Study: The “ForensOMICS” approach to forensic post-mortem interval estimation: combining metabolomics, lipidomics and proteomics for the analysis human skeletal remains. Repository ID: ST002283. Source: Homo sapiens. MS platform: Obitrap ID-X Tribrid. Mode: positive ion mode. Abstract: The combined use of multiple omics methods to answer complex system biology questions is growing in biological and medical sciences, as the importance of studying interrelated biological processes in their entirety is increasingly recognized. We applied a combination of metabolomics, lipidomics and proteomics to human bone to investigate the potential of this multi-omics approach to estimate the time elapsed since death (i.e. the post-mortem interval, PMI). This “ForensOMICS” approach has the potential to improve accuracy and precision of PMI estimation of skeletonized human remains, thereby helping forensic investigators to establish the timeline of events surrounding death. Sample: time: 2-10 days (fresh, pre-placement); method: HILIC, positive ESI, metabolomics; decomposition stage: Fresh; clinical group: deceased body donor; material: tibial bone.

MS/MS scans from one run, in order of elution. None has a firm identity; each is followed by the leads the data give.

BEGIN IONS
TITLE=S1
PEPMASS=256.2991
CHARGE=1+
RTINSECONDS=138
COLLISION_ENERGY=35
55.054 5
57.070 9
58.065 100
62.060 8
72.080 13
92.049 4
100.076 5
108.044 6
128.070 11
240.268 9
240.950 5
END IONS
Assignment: Fragments: 72.080 C4H10N+, 58.065 C3H8N+, 57.070 C4H9+. Ion C17H38N+, likely [M]+ of C17H38N; structure open. Class: Organonitrogen compounds.
Possible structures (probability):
  Trimethyltetradecylammonium, CCCCCCCCCCCCCC[N+](C)(C)C as [M]+ (0.25)
  N,N-dimethylpentadecan-1-amine, CCCCCCCCCCCCCCCN(C)C as [M+H]+ (0.03)
  something else (0.72)

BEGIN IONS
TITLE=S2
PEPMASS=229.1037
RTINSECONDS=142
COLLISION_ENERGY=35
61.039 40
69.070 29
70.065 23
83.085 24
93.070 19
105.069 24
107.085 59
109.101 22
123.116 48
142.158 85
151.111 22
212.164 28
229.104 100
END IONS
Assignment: Unassigned. The spectrum may be mixed.

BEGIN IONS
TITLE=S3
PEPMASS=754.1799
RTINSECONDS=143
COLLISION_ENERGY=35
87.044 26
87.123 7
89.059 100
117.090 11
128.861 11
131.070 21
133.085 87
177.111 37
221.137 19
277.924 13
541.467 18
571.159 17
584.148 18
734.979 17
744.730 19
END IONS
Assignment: Unknown.

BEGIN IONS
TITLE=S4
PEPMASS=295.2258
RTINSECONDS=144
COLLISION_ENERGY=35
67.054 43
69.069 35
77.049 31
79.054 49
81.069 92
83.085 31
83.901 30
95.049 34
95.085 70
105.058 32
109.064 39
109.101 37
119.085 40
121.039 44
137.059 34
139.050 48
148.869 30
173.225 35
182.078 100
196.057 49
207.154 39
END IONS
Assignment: Main product ions: 95.085 C7H11+, 81.069 C6H9+, 79.054 C6H7+, 67.054 C5H7+. Ion formula C18H31O3+; adduct and structure open.

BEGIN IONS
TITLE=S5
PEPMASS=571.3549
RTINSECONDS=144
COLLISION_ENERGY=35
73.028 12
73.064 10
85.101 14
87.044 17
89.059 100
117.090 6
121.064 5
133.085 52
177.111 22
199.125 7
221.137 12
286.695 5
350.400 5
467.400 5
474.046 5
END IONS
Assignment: Unknown.

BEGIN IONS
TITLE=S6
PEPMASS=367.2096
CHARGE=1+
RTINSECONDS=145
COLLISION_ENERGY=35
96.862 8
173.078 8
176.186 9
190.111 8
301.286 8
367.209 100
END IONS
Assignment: Best ion formula, uncertain: C18H32NaO6+. This scan alone may not settle the call.

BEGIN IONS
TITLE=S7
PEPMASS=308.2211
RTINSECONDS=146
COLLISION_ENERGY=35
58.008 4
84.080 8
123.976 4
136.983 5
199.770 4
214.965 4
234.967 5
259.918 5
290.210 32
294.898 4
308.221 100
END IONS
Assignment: Neutral losses: H2O to 290.210.

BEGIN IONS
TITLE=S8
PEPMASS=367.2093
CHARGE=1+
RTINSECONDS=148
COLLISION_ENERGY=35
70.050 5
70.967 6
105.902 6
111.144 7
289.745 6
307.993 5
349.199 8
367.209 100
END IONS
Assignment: Best ion formula, uncertain: C18H32NaO6+. This scan alone may not settle the call.

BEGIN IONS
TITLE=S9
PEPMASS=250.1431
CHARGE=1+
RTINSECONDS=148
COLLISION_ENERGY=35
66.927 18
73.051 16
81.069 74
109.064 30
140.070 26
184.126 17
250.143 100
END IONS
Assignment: Assigned ions: 140.070 C7H10NO2+, 109.064 C7H9O+, 81.069 C6H9+. Best ion formula, uncertain: C14H20NO3+.

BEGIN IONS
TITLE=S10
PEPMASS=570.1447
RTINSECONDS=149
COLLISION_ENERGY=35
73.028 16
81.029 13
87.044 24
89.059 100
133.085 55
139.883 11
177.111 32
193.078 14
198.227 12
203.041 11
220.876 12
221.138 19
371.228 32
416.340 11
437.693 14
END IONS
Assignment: Unassigned. The spectrum may be mixed.

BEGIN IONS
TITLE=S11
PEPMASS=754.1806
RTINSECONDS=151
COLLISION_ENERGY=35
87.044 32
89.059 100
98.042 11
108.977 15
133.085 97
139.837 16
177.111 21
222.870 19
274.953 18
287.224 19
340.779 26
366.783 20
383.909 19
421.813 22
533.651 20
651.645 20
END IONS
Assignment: Unassigned. The spectrum may be mixed.

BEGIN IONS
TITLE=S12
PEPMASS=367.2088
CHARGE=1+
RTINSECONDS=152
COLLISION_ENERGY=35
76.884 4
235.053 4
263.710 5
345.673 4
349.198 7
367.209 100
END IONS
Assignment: Best ion formula, uncertain: C18H32NaO6+. This ion alone may not settle the call.

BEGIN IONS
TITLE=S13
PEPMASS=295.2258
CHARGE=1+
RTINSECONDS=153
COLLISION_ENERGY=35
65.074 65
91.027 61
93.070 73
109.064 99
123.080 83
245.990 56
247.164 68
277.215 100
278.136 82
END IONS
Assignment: Main product ions: 277.215 C18H29O2+, 123.080 C8H11O+, 109.064 C7H9O+, 93.070 C7H9+. Ion formula C18H31O3+; adduct and structure open.

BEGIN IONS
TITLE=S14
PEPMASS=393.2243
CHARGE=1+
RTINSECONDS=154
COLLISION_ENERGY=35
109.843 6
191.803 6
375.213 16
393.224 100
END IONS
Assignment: Best ion formula, uncertain: C20H34NaO6+.
Possible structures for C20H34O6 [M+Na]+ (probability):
  6-keto-PGF1a, CCCCCC(O)C=CC1C(O)CC(O)C1CC(=O)CCCCC(=O)O (0.12)
  something else (0.88)

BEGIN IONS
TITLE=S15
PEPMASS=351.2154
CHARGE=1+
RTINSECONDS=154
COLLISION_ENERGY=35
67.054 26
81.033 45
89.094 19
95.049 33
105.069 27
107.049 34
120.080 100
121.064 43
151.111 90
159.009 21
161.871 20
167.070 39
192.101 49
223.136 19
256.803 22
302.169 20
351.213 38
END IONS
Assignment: Unassigned.

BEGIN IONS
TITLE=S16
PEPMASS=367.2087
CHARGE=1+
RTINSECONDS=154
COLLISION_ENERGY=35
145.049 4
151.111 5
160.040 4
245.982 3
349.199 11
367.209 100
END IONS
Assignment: Best ion formula, uncertain: C18H32NaO6+. This ion alone may not settle the call.

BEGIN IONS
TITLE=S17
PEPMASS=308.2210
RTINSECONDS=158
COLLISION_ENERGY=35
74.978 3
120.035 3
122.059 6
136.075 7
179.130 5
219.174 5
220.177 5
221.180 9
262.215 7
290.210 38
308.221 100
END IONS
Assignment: Neutral losses: H2O to 290.210. The spectrum may be mixed.

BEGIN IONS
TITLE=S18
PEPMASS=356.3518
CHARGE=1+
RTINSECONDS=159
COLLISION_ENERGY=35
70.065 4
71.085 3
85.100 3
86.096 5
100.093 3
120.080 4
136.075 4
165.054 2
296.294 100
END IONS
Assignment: Main product ions: 296.294 C19H38NO+, 86.096 C5H12N+. Best ion formula, uncertain: C22H46NO2+.

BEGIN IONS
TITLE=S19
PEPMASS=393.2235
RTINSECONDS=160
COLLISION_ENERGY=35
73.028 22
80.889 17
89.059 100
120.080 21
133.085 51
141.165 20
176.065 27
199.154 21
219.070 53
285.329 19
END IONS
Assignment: Unassigned. The spectrum may be mixed.
